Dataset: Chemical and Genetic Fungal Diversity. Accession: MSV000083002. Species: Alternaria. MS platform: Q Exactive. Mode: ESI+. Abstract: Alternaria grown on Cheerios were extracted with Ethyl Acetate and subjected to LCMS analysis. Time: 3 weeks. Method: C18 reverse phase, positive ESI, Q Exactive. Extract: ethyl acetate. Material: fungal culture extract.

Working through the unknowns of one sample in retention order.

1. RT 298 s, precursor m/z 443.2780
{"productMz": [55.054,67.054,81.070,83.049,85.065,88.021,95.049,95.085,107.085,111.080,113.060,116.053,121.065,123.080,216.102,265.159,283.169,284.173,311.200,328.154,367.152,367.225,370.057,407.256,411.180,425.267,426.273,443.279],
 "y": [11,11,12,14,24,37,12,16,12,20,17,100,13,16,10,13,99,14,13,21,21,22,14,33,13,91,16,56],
 "assignment": ["C4H7+","C5H7+","C6H9+","C5H7O+","C5H9O+","","C6H7O+","C7H11+","C8H11+","C7H11O+","C6H9O2+","","C8H9O+","C8H11O+","","C19H21O+","C19H23O2+","","C21H27O2+","","","C24H31O3+ (loss of C3H8O2)","","C27H35O3+ (loss of 2 H2O)","","C27H37O4+ (loss of H2O)","","C27H39O5+ precursor"]}
Annotation?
Best ion formula, uncertain: C27H39O5+.
Structure candidates, most likely first: 0.06 Diosbulbisin d, CC1C2(CCC(C)(CO)O2)OC2CC3C4C=CC5=CC(=O)CCC5(C)C4CCC3(C)C21O as [M+H]+ | 0.04 Hyperielliptone hb, CCC(C)C(=O)C1=C(O)C2(CC3C(CCC3(C)O)C(C)(O)C2)C(=O)C(C)(CC=C(C)C)C1=O as [M+H-H2O]+ | 0.90 none of these

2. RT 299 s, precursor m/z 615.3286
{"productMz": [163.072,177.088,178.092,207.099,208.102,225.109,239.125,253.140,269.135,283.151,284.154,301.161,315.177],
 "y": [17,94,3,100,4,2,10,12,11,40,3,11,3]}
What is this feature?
Formula candidates: C36H48NaO7+ (score 0.24, explains 93%).

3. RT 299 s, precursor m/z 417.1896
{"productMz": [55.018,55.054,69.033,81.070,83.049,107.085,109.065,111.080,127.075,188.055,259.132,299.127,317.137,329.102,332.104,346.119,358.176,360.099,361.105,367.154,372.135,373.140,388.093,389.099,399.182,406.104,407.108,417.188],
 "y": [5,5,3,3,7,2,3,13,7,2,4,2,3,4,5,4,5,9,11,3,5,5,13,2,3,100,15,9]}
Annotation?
The ion is C23H29O7+. A better scan would help confirm this. Much of the strong signal is not assigned to this ion.

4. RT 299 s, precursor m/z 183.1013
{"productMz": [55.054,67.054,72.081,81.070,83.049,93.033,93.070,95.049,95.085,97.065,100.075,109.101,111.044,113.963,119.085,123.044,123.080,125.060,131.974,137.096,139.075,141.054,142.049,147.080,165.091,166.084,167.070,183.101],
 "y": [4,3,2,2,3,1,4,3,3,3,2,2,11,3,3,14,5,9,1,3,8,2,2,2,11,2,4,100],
 "assignment": ["C4H7+","C5H7+","","C6H9+","C5H7O+","C6H5O+ (loss of C4H10O2)","C7H9+ (loss of C3H6O3)","C6H7O+ (loss of C4H8O2)","C7H11+ (loss of C3H4O3)","C6H9O+ (loss of C4H6O2)","","C8H13+ (loss of C2H2O3)","C6H7O2+ (loss of C4H8O)","","C9H11+ (loss of CH2O2 + H2O)","C7H7O2+ (loss of C3H8O)","C8H11O+ (loss of C2H4O2)","C7H9O2+ (loss of C3H6O)","","C9H13O+ (loss of CH2O2)","C8H11O2+ (loss of C2H4O)","C7H9O3+ (loss of C3H6)","","C10H11O+ (loss of 2 H2O)","C10H13O2+ (loss of H2O)","","C9H11O3+ (loss of CH4)","C10H15O3+ precursor"]}
Which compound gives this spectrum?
Likely formula C10H14O3 ([M+H]+, ion C10H15O3+).

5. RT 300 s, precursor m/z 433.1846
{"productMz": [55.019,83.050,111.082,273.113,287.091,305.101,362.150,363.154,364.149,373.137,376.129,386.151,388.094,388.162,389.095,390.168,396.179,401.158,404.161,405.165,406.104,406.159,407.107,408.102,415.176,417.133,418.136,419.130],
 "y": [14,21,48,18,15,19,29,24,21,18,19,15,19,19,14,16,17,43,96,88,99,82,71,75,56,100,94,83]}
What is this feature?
The ion is C23H29O8+. A better scan would help confirm this.

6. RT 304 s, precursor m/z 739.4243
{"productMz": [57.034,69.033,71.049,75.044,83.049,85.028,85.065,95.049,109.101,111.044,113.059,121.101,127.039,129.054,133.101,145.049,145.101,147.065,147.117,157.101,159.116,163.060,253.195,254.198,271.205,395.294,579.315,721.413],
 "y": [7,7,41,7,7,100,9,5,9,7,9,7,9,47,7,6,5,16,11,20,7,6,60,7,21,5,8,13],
 "assignment": ["C3H5O+","C4H5O+","C4H7O+","C3H7O2+","C5H7O+","C4H5O2+","C5H9O+","C6H7O+","C8H13+","C6H7O2+","C6H9O2+","C9H13+","C6H7O3+","C6H9O3+","C10H13+","C6H9O4+","C11H13+","C6H11O4+","C11H15+","C12H13+","C12H15+","C6H11O5+","C19H25+","","C19H27O+","C27H39O2+","C31H47O10+","C39H61O12+ (loss of H2O)"]}
Best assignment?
[M+H]+ of C39H62O13; a weak lead is CC1OC(OC2C(OC3CCC4(C)C(=CCC5C4CCC4(C)C5CC5OC6(CCC(CO)CO6)C(C)C54)C3)OC(CO)C(O)C2O)C(O)C(O)C1O or something close to it. Class: Steroids and steroid derivatives.

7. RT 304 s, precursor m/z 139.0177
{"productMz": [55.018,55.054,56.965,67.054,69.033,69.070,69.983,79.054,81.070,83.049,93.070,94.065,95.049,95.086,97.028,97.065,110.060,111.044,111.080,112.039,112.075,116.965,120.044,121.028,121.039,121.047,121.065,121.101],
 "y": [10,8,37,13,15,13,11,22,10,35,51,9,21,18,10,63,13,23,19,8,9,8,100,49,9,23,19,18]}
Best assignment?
Reads as calcium adduct ion (CaC4H7N2O+). A better scan would help confirm this.

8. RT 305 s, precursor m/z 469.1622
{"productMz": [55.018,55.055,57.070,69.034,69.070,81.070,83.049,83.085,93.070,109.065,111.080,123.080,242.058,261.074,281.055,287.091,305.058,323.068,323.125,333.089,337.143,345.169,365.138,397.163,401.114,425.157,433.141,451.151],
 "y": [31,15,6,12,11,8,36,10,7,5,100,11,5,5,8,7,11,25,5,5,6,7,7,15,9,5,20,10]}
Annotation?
Mass differences fit 2 H2O to 433.141. By mass alone: 123.080 C8H11O+, 111.080 C7H11O+, 109.065 C7H9O+, 93.070 C7H9+, 83.085 C6H11+, 83.049 C5H7O+, 81.070 C6H9+, 69.070 C5H9+, 69.034 C4H5O+, 57.070 C4H9+, 55.055 C4H7+, 55.018 C3H3O+. Formula candidates: C21H29N2O8S+ (score 0.17, explains 100%).
